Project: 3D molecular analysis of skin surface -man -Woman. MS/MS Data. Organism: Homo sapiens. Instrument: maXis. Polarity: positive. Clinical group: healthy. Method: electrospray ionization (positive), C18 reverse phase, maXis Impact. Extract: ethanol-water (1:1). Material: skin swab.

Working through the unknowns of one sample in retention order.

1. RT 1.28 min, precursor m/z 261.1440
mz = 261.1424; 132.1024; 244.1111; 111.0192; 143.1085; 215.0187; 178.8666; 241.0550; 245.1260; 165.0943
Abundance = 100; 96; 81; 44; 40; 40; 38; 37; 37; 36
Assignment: Tentative composition C11H21N2O5+. This scan alone may not settle the call. Some main peaks are unassigned, so the spectrum may be mixed.

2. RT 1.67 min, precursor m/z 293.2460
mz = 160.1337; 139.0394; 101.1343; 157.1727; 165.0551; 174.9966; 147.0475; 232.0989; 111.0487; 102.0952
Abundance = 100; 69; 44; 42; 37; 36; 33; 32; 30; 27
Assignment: [M+H]+ of C14H32N2O4; best candidate, uncertain: Edetol, CC(O)CN(CCN(CC(C)O)CC(C)O)CC(C)O. Some main peaks are unassigned, so the spectrum may be mixed.

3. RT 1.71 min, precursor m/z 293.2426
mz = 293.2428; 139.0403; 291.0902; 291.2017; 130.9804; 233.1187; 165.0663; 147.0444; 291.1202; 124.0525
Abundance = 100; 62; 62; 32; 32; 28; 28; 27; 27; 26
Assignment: Tentative composition C14H33N2O4+. Some main peaks are unassigned, so the spectrum may be mixed.

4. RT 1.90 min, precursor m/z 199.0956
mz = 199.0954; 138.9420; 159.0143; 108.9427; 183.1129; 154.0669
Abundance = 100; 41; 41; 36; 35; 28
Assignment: Tentative composition C10H15O4+. This scan alone may not settle the call. Some main peaks are unassigned, so the spectrum may be mixed.

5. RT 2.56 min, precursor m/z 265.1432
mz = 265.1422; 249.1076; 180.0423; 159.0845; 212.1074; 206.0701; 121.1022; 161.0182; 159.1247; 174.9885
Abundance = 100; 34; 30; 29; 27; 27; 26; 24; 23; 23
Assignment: Tentative composition C15H21O4+. This scan alone may not settle the call. Some main peaks are unassigned, so the spectrum may be mixed.

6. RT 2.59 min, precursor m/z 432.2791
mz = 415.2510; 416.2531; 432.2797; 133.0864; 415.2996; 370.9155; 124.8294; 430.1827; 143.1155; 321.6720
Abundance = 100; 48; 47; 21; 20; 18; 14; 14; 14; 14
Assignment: Tentative composition C18H42NO10+. This spectrum alone may not be enough to confirm it. Confidence 0.53.
Fragment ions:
- 133.0864 C6H13O3+
- 415.2510 C18H39O10+
- 432.2797 C18H42NO10+ (precursor)

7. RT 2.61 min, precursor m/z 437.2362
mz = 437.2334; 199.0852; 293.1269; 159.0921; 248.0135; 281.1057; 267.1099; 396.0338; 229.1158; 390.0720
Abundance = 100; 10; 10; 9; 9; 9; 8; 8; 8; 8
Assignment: Tentative composition C18H38NaO10+. Another ion of the same compound would help confirm this.

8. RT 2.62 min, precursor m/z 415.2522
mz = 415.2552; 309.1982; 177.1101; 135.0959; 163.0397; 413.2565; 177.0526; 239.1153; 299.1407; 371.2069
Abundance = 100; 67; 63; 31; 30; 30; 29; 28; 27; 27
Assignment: Tentative composition C18H39O10+. This scan alone may not settle the call. Some main peaks are unassigned, so the spectrum may be mixed.

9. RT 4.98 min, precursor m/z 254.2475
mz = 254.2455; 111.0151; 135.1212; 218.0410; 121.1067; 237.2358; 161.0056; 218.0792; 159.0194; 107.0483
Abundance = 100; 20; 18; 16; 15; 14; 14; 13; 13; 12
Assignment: Tentative composition C16H32NO+. Another ion of the same compound would help confirm this. Some main peaks are unassigned, so the spectrum may be mixed.

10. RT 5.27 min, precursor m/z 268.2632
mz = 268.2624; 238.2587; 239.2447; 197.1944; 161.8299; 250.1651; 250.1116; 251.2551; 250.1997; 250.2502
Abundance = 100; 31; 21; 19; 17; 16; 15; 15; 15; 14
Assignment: Tentative composition C17H34NO+. Another ion of the same compound would help confirm this. Some main peaks are unassigned, so the spectrum may be mixed.

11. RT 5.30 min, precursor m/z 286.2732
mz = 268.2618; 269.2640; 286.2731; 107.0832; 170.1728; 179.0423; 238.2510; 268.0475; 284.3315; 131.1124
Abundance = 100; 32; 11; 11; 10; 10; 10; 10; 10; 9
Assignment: Likely formula C17H35NO2 ([M+H]+, ion C17H36NO2+). Confidence 0.78.
Fragment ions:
- 238.2510 C16H32N+
- 268.2618 C17H34NO+
- 286.2731 C17H36NO2+ (precursor)

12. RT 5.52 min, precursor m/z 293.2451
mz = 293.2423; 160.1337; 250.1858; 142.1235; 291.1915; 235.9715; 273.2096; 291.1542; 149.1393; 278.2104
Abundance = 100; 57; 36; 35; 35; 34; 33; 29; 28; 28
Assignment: [M+H]+ of C14H32N2O4; best candidate, uncertain: Edetol, CC(O)CN(CCN(CC(C)O)CC(C)O)CC(C)O. Some main peaks are unassigned, so the spectrum may be mixed.

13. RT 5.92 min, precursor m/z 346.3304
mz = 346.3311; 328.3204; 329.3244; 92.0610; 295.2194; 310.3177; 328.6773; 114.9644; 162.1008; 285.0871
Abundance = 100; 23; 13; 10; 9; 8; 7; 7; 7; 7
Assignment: Tentative composition C20H44NO3+. This scan alone may not settle the call.

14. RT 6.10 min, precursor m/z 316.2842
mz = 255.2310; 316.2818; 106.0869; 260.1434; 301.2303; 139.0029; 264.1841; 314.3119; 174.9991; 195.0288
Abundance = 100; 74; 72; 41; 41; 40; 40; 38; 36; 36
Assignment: Tentative composition C18H38NO3+.

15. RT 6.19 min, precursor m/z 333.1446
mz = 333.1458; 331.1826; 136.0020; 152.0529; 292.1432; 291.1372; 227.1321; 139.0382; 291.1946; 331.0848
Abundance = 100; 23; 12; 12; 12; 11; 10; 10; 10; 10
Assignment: Tentative composition C20H22NaO3+. Another ion of the same compound would help confirm this.
